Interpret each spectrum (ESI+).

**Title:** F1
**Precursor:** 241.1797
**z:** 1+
  {57.0340, 24} [C3H5O+]
  {57.0703, 28} [C4H9+]
  {67.0546, 32} [C5H7+]
  {73.1025, 17}
  {81.0702, 85} [C6H9+]
  {83.0857, 29} [C6H11+]
  {89.0598, 21}
  {93.0703, 37} [C7H9+]
  {117.0698, 21} [C9H9+]
  {121.1012, 24} [C9H13+]
  {129.0696, 26} [C10H9+]
  {131.0859, 36} [C10H11+]
  {135.1165, 23} [C10H15+]
  {143.0858, 35} [C11H11+ (loss of C3H14O3)]
  {157.1015, 80} [C12H13+ (loss of C2H12O3)]
  {159.1167, 30} [C12H15+ (loss of C2H10O3)]
  {171.1172, 100} [C13H15+ (loss of CH10O3)]
  {173.1323, 91} [C13H17+ (loss of CH8O3)]
  {185.1323, 25}
  {199.1485, 47}
  {208.8841, 44}
  {231.9015, 20}
  {236.8776, 19}
Assignment: Ion formula probably C14H25O3+. Retention 7.0 min.

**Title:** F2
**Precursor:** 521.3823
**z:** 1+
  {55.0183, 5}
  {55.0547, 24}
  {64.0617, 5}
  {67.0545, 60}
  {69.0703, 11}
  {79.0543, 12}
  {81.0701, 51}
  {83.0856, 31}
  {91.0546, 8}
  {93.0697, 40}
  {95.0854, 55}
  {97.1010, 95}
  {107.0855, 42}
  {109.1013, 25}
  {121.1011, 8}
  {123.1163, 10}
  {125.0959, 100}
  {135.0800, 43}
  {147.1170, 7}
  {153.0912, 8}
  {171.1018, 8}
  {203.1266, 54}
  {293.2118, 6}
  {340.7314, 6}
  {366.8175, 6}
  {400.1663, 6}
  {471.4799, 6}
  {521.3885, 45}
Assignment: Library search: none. Formula candidates: C31H53O6+ 0.48. Small ions: 171.1018 C9H15O3+, 153.0912 C9H13O2+, 147.1170 C11H15+, 125.0959 C8H13O+, 123.1163 C9H15+, 121.1011 C9H13+, 109.1013 C8H13+, 107.0855 C8H11+, 97.1010 C7H13+, 95.0854 C7H11+, 93.0697 C7H9+, 91.0546 C7H7+, 83.0856 C6H11+, 81.0701 C6H9+, 79.0543 C6H7+, 69.0703 C5H9+, 67.0545 C5H7+, 55.0547 C4H7+, 55.0183 C3H3O+. Retention 7.4 min.

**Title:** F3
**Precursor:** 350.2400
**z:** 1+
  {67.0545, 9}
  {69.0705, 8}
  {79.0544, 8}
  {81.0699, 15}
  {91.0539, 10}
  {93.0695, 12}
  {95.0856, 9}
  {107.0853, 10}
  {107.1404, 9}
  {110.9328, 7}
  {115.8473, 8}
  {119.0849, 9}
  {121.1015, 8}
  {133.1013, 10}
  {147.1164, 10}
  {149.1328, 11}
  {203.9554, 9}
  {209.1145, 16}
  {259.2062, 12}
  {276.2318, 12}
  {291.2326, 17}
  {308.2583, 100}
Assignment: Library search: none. No confident formula. Small ions: 149.1328 C11H17+, 147.1164 C11H15+, 133.1013 C10H13+, 121.1015 C9H13+, 107.0853 C8H11+, 95.0856 C7H11+, 93.0695 C7H9+, 91.0539 C7H7+, 81.0699 C6H9+, 79.0544 C6H7+, 67.0545 C5H7+. Retention 7.6 min.

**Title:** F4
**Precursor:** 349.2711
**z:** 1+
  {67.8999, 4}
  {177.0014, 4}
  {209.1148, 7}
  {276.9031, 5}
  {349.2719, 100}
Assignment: Ion formula C20H38NaO3+; adduct and structure open. Another ion of the same compound would help confirm this. Retention 7.8 min.

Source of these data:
Organism: Mus musculus
Instrument: Q Exactive
Study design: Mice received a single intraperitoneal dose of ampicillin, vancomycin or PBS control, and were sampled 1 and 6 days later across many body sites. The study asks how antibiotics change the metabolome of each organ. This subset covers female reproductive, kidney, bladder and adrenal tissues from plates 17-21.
Sex: female
Extract: methanol-water (1:1)
Method: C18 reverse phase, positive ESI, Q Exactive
Dataset: ABX 3D Mouse Plates 17-21
